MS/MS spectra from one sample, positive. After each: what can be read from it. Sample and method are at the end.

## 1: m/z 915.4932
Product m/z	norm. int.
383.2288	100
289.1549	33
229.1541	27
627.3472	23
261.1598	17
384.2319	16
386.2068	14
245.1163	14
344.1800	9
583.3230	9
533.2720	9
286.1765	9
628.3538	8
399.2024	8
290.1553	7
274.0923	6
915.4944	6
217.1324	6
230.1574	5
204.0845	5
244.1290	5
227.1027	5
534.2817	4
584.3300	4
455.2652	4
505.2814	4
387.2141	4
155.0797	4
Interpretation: Ion formula probably C48H67N8O10+. This scan alone may not settle the call. (p = 0.64). Retention time: 331 s.
Peak formulas, by exact mass: 915.4944 precursor; 289.1549 C19H19N3+•; 286.1765 C14H20N7+; 274.0923 C12H12N5O3+; 245.1163 C15H17O3+; 229.1541 C11H21N2O3+; 227.1027 C11H11N6+; 217.1324 C13H17N2O+

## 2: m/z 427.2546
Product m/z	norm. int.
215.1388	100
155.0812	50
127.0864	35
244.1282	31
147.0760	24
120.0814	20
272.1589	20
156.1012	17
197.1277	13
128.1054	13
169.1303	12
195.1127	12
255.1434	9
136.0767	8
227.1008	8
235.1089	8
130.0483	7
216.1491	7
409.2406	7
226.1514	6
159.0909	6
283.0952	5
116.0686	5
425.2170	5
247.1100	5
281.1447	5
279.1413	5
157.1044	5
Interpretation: By mass alone: 159.0909 C10H11N2+, 156.1012 C8H14NO2+, 155.0812 C7H11N2O2+, 147.0760 C5H11N2O3+, 127.0864 C6H11N2O+. Ranked ion formulas (unconfirmed): C20H35N4O6+, score 0.39. Retention time: 332 s.

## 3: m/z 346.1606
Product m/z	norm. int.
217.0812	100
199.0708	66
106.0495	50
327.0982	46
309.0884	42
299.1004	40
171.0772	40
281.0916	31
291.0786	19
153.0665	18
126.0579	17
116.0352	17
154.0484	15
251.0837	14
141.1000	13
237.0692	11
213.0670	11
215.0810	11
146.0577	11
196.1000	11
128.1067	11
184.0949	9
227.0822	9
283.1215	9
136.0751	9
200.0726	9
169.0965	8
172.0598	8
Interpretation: By mass alone: 169.0965 C8H13N2O2+, 136.0751 C8H10NO+, 128.1067 C7H14NO+, 106.0495 C3H8NO3+. Retention time: 333 s.

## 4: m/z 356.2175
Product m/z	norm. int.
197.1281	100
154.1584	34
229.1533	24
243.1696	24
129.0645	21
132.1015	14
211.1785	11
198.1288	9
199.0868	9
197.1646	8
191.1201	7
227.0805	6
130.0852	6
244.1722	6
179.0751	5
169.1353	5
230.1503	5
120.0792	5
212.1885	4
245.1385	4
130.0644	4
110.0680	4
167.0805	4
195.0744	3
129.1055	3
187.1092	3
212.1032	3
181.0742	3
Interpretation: Ion formula probably C17H30N3O5+. (p = 0.66). Retention time: 334 s.
Peak formulas, by exact mass: 243.1696 C12H23N2O3+; 229.1533 C11H21N2O3+; 197.1646 C11H21N2O+; 197.1281 C10H17N2O2+; 154.1584 C10H20N+; 132.1015 C6H14NO2+; 130.0852 C6H12NO2+; 129.0645 C5H9N2O2+

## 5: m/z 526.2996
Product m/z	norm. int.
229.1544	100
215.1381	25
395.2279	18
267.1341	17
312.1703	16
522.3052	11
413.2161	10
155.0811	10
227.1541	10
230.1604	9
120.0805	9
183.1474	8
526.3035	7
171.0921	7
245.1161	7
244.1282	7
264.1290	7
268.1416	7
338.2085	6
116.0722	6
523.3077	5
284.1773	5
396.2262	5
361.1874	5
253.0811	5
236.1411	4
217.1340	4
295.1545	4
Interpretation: By mass alone: 155.0811 C7H11N2O2+, 120.0805 C8H10N+. Retention time: 335 s.

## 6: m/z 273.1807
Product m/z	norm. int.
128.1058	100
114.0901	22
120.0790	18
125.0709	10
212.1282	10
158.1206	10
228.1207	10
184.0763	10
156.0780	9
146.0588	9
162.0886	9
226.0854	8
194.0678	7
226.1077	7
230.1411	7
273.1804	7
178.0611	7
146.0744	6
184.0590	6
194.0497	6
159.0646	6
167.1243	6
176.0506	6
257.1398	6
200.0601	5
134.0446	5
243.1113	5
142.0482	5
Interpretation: Ion C13H25N2O4+, likely [M+H]+ of C13H24N2O4; structure open. This scan alone may not settle the call. (p = 0.77). Retention time: 337 s.
Peak formulas, by exact mass: 273.1804 precursor; 159.0646 C7H11O4+; 146.0588 C9H8NO+; 142.0482 C6H8NO3+; 134.0446 C4H8NO4+; 128.1058 C7H14NO+; 125.0709 C6H9N2O+; 114.0901 C6H12NO+

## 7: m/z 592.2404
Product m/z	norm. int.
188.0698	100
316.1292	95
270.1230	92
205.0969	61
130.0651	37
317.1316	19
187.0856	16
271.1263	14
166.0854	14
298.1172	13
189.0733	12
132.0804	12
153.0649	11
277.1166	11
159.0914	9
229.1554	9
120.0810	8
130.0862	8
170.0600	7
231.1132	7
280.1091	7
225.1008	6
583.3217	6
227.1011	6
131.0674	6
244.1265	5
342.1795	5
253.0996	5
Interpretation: Ion formula probably C30H34N5O8+. (p = 0.57). Retention time: 338 s.
Candidates, with the chance of each: O=C(O)CCC(NC(=O)C(Cc1c[nH]c2ccccc12)NC(=O)C1CCC(=O)N1)C(=O)NC(Cc1ccccc1)C(=O)O as [M+H]+ (in silico) (6%); NC(CCC(=O)O)C(=O)NC(Cc1c[nH]c2ccccc12)C(=O)NC(CCC(=O)O)C(=O)NC(Cc1ccccc1)C(=O)O as [M+H-H2O]+ (in silico) (4%); none of these (90%)
Peak formulas, by exact mass: 342.1795 C19H24N3O3+; 298.1172 C16H16N3O3+; 277.1166 C14H17N2O4+; 270.1230 C15H16N3O2+; 253.0996 C20H13+; 227.1011 C10H15N2O4+; 225.1008 C14H13N2O+; 205.0969 C11H13N2O2+; 188.0698 C11H10NO2+; 187.0856 C11H11N2O+; 170.0600 C11H8NO+; 166.0854 C9H12NO2+; 159.0914 C10H11N2+; 153.0649 C7H9N2O2+; 132.0804 C9H10N+; 130.0862 C6H12NO2+; 130.0651 C9H8N+; 120.0810 C8H10N+

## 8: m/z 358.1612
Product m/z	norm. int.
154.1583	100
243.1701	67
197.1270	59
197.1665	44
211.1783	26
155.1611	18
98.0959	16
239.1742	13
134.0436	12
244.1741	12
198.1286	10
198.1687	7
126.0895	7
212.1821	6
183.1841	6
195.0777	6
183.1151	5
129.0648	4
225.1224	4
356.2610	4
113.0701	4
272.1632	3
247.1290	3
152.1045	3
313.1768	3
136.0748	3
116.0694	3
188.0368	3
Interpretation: Ion formula probably C15H24N3O7+. This scan alone may not settle the call. (p = 0.73). Retention time: 339 s.
Peak formulas, by exact mass: 243.1701 C12H23N2O3+; 239.1742 C13H23N2O2+; 225.1224 C11H17N2O3+; 197.1270 C10H17N2O2+; 183.1151 C14H15+; 154.1583 C10H20N+; 134.0436 C4H8NO4+; 129.0648 C5H9N2O2+; 98.0959 C6H12N+

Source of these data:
Acquired on: maXis
Medium: BHI broth, anaerobic
Time: day 9
Run type: medium control
Extract: methanol-water (4:1)
Dataset: C.acnes and S.aureus BHI coculture
Accession: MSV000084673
